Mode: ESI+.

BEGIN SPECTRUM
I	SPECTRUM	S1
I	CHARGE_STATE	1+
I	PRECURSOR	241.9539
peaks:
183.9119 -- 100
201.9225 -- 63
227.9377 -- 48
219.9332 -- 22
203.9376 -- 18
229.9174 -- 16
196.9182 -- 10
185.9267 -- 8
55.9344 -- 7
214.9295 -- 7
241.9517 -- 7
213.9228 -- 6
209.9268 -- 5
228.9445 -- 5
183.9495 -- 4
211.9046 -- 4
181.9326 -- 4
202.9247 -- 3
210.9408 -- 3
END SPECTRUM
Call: Reads as inorganic or metal-containing ion. Estimated probability 0.80. Retention time: 520 s.

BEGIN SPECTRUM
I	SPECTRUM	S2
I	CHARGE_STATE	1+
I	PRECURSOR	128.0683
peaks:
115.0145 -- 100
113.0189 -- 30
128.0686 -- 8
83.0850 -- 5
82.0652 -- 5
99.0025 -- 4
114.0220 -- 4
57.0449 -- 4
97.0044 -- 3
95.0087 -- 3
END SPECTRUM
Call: Ion formula C4H11NNaO2+; adduct and structure open. This ion alone may not settle the call. Some main peaks are unassigned, so the spectrum may be mixed. Retention time: 520 s.

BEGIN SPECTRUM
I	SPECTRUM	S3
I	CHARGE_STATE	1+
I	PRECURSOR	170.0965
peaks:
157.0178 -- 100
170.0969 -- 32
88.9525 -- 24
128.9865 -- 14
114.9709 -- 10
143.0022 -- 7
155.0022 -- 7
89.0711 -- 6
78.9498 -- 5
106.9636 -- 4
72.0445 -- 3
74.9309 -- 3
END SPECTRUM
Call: Best ion formula, uncertain: C12H12N+. Some main peaks are unassigned, so the spectrum may be mixed. Retention time: 520 s.

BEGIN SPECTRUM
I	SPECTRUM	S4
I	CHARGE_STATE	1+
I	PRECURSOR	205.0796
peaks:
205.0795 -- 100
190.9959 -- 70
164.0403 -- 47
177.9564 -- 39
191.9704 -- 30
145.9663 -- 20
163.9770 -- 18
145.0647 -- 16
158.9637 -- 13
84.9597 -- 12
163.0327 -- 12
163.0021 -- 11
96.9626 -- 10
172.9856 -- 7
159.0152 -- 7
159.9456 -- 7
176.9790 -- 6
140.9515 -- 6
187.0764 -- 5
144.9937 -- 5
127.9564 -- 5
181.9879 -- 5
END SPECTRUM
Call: Best ion formula, uncertain: C11H13N2S+. The call may need more than this one scan. Some main peaks are unassigned, so the spectrum may be mixed. Retention time: 520 s.

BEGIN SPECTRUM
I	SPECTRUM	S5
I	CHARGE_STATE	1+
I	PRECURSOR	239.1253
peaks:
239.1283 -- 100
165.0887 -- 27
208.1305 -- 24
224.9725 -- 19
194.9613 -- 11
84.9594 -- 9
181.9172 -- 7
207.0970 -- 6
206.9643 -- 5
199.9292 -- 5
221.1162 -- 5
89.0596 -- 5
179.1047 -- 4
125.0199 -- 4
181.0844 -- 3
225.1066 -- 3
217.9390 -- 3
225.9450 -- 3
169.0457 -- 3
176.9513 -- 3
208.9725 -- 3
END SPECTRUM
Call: Losses from the precursor: C2H4O2 to 179.1047. No confident formula. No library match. Retention time: 520 s.

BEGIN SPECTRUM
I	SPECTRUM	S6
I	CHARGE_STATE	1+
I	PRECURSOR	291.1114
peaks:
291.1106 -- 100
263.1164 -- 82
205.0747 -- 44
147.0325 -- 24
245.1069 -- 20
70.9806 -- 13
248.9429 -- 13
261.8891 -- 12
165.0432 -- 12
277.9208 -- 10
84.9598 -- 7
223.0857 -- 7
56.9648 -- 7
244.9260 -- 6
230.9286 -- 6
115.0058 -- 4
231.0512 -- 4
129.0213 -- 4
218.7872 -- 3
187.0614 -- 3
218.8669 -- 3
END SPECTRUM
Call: Losses from the precursor: CO to 263.1164, CH2O2 to 245.1069. No confident formula. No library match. Retention time: 521 s.

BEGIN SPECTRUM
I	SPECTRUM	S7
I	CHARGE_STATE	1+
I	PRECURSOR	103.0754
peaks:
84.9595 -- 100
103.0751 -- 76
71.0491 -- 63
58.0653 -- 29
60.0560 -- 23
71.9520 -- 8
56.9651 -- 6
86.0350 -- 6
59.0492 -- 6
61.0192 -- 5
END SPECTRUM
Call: Likely formula C5H10O2 ([M+H]+, ion C5H11O2+). Retention time: 521 s.

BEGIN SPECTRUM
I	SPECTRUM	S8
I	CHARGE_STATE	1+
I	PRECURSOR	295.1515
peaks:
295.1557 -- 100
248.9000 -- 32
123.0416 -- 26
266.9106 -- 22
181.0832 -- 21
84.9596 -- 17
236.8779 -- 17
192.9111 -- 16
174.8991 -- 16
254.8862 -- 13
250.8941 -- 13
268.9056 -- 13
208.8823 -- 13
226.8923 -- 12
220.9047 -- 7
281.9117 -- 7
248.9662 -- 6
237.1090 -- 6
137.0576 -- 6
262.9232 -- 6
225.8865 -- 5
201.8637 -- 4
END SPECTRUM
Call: Reads as inorganic or metal-containing ion. Estimated probability 0.80. Retention time: 521 s.

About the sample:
Source: Mus musculus
Acquired on: Q Exactive HF
Study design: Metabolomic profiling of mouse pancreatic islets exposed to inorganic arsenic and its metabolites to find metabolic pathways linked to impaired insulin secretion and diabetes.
Material: pancreatic islets
Project: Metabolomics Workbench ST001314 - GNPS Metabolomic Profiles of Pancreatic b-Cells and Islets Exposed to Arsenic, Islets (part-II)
